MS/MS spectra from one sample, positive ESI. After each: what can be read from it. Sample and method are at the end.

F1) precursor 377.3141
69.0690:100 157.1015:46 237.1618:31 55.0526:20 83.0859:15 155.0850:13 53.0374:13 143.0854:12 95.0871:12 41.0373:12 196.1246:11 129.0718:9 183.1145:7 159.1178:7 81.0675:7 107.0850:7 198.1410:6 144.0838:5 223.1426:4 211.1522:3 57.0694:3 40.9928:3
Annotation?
By mass alone: 157.1015 C12H13+, 155.0850 C12H11+, 143.0854 C11H11+, 107.0850 C8H11+, 83.0859 C6H11+, 69.0690 C5H9+. Tentative formulas, best first: C23H41N2O2+ 0.23. RT = 581 s

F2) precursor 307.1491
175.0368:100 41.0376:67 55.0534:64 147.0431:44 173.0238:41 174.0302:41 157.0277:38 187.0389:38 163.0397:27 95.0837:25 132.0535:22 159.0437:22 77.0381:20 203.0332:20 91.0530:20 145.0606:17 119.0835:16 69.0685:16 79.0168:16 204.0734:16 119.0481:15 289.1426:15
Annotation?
By mass alone: 77.0381 C6H5+, 55.0534 C4H7+, 41.0376 C3H5+. RT = 582 s

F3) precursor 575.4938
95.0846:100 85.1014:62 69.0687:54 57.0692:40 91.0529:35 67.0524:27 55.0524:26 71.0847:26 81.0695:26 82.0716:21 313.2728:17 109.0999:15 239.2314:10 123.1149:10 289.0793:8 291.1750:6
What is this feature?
By mass alone: 85.1014 C6H13+, 81.0695 C6H9+, 71.0847 C5H11+, 69.0687 C5H9+, 57.0692 C4H9+. RT = 582 s

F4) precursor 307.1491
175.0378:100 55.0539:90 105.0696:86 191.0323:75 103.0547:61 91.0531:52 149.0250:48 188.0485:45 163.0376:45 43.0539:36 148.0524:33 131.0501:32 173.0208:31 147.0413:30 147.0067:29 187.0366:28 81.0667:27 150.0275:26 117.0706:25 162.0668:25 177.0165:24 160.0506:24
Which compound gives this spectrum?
By mass alone: 117.0706 C9H9+, 105.0696 C8H9+, 103.0547 C8H7+, 55.0539 C4H7+, 43.0539 C3H7+. RT = 587 s

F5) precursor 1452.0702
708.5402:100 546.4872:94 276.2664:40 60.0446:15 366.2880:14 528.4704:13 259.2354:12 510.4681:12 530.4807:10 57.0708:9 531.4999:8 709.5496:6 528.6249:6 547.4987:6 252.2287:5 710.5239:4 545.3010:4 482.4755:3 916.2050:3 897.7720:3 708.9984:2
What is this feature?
By mass alone: 60.0446 C2H6NO+, 57.0708 C4H9+. RT = 588 s

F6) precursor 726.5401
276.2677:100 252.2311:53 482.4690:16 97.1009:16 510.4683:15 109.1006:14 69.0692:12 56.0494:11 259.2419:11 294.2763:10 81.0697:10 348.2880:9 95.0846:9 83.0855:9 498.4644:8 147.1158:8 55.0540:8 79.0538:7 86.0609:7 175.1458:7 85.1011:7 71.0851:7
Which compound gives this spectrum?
By mass alone: 109.1006 C8H13+, 97.1009 C7H13+, 86.0609 C4H8NO+, 85.1011 C6H13+, 83.0855 C6H11+, 81.0697 C6H9+, 79.0538 C6H7+, 71.0851 C5H11+, 69.0692 C5H9+, 56.0494 C3H6N+, 55.0540 C4H7+. RT = 588 s

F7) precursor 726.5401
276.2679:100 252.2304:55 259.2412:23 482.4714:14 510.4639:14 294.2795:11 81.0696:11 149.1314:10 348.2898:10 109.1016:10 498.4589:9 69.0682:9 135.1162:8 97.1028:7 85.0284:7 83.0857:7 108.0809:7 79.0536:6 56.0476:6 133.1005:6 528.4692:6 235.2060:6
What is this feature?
Tentative formulas, best first: C41H77NO7P+ 0.66. Top candidate: [M+H]+ of C41H76NO7P. Under C41H77NO7P+: assigned ions: 510.4639 C35H60NO+, 482.4714 C34H60N+, 348.2898 C22H38NO2+, 294.2795 C19H36NO+, 276.2679 C19H34N+, 259.2412 C19H31+, 252.2304 C16H30NO+, 235.2060 C16H27O+, 149.1314 C11H17+, 135.1162 C10H15+, 133.1005 C10H13+, 109.1016 C8H13+, 108.0809 C7H10N+, 85.0284 C4H5O2+, 83.0857 C6H11+, 81.0696 C6H9+, 79.0536 C6H7+. RT = 589 s

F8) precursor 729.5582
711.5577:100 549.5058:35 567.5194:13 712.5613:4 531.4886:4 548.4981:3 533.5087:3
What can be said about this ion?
Best ion formula, uncertain: C40H77N2O9+. Another ion of the same compound would help confirm this. RT = 591 s

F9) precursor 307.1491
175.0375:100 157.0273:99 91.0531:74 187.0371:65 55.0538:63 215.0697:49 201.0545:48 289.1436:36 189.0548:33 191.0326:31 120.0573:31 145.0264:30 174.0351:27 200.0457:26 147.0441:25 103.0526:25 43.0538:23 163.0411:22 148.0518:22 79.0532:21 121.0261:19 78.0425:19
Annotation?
By mass alone: 55.0538 C4H7+, 43.0538 C3H7+. RT = 592 s

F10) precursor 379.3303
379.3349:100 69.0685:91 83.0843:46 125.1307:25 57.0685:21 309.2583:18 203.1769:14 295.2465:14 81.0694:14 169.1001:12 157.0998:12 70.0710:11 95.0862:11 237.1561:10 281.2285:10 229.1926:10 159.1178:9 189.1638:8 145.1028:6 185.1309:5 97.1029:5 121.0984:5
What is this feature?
By mass alone: 95.0862 C7H11+, 83.0843 C6H11+, 81.0694 C6H9+. RT = 592 s

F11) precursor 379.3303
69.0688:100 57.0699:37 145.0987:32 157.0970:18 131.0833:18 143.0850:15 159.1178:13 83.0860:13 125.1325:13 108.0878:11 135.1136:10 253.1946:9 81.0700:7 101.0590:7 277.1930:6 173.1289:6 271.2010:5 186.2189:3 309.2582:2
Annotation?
By mass alone: 143.0850 C11H11+, 125.1325 C9H17+, 83.0860 C6H11+, 81.0700 C6H9+, 69.0688 C5H9+, 57.0699 C4H9+. RT = 592 s

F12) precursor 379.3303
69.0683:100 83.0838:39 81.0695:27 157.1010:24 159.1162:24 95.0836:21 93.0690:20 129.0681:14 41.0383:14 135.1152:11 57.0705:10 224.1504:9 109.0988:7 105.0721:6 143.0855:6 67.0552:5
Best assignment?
By mass alone: 159.1162 C12H15+, 157.1010 C12H13+, 143.0855 C11H11+, 93.0690 C7H9+, 81.0695 C6H9+, 67.0552 C5H7+, 57.0705 C4H9+, 41.0383 C3H5+. RT = 592 s

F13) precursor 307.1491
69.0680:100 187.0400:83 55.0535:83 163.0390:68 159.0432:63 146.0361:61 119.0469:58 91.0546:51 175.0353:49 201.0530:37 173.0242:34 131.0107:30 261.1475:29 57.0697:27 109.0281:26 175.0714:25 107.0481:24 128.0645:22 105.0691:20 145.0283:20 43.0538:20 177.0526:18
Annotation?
By mass alone: 105.0691 C8H9+, 91.0546 C7H7+, 57.0697 C4H9+, 55.0535 C4H7+, 43.0538 C3H7+. Possible markers: 91.0546 (benzyl or tropylium). RT = 593 s

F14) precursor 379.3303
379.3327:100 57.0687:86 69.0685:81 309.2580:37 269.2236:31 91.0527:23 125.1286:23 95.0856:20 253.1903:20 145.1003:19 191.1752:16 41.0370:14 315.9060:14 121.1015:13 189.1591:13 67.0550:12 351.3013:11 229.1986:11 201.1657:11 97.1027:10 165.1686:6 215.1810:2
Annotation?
Precursor loses C2H4 to 351.3013. By mass alone: 145.1003 C11H13+, 121.1015 C9H13+, 95.0856 C7H11+, 67.0550 C5H7+, 57.0687 C4H9+. RT = 593 s

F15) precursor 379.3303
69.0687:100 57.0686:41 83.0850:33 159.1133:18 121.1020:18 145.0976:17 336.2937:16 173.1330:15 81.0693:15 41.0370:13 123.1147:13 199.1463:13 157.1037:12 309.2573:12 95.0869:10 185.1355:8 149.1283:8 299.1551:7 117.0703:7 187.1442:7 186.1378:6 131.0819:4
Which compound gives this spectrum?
By mass alone: 173.1330 C13H17+, 121.1020 C9H13+, 117.0703 C9H9+, 83.0850 C6H11+, 81.0693 C6H9+, 69.0687 C5H9+. RT = 593 s

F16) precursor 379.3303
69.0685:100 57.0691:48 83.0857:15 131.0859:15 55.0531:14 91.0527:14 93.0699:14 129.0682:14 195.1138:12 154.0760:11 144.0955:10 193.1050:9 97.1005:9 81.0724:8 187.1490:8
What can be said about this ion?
By mass alone: 131.0859 C10H11+, 97.1005 C7H13+, 93.0699 C7H9+, 83.0857 C6H11+, 57.0691 C4H9+, 55.0531 C4H7+. RT = 593 s

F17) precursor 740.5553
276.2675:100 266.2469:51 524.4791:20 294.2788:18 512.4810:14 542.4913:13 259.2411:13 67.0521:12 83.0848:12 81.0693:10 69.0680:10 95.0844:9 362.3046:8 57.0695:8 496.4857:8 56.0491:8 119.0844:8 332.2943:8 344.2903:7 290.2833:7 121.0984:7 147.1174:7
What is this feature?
Tentative formulas, best first: C42H79NO7P+ 0.59; C40H80NNaO7P+ 0.23. Top candidate: [M+H]+ of C42H78NO7P. Under C42H79NO7P+: fragments: 542.4913 C36H64NO2+, 512.4810 C35H62NO+, 496.4857 C35H62N+, 362.3046 C23H40NO2+, 332.2943 C22H38NO+, 294.2788 C19H36NO+, 290.2833 C20H36N+, 276.2675 C19H34N+, 266.2469 C17H32NO+, 259.2411 C19H31+, 147.1174 C11H15+, 119.0844 C9H11+, 95.0844 C7H11+, 83.0848 C6H11+, 81.0693 C6H9+, 57.0695 C4H9+, 56.0491 C3H6N+. RT = 594 s

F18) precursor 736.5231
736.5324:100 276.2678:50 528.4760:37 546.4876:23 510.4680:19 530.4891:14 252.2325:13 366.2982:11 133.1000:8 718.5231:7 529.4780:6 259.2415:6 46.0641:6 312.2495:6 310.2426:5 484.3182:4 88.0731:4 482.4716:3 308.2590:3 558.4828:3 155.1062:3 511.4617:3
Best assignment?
By mass alone: 46.0641 C2H8N+. Tentative formulas, best first: C42H75NO7P+ 0.33. RT = 595 s

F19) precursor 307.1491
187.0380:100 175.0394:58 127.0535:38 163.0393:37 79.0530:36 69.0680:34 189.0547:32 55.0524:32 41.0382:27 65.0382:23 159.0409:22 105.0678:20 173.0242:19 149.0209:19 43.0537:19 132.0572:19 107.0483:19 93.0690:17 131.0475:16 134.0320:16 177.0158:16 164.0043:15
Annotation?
By mass alone: 127.0535 C10H7+, 65.0382 C5H5+, 43.0537 C3H7+, 41.0382 C3H5+. RT = 596 s

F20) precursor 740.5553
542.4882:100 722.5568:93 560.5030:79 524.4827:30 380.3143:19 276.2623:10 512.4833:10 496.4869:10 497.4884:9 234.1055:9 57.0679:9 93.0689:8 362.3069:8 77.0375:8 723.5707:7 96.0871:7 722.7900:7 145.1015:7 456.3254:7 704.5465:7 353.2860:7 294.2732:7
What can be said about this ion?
By mass alone: 145.1015 C11H13+. RT = 597 s

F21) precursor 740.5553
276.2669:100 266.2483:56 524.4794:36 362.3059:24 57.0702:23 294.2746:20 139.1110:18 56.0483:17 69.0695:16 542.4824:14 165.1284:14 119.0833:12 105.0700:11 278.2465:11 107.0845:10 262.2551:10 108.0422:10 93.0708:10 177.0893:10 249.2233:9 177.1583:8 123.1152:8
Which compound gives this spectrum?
Best ion formula, uncertain: C42H79NO7P+. RT = 597 s.
Peak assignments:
362.3059: C23H40NO2+
278.2465: C18H32NO+
276.2669: C19H34N+
266.2483: C17H32NO+
139.1110: C9H15O+
107.0845: C8H11+
105.0700: C8H9+
93.0708: C7H9+
69.0695: C5H9+
57.0702: C4H9+
56.0483: C3H6N+

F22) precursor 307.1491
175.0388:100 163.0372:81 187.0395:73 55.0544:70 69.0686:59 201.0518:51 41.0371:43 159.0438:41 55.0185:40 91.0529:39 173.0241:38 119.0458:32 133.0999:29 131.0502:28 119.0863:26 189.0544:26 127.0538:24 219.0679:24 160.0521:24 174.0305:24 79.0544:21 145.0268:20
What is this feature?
By mass alone: 127.0538 C10H7+, 119.0863 C9H11+, 79.0544 C6H7+, 55.0544 C4H7+, 55.0185 C3H3O+. RT = 598 s

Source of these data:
Sample origin: Penicillium atrosanguineum
MS platform: 6545 Q-TOF LC/MS
Preparation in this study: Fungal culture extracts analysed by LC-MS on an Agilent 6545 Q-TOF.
Study design: Penicillium atrosanguineum was grown on various growth media and carbon sources to find what triggers production of the radical phoenicin. Extracts were analysed by LC-MS and molecular networking.
Title: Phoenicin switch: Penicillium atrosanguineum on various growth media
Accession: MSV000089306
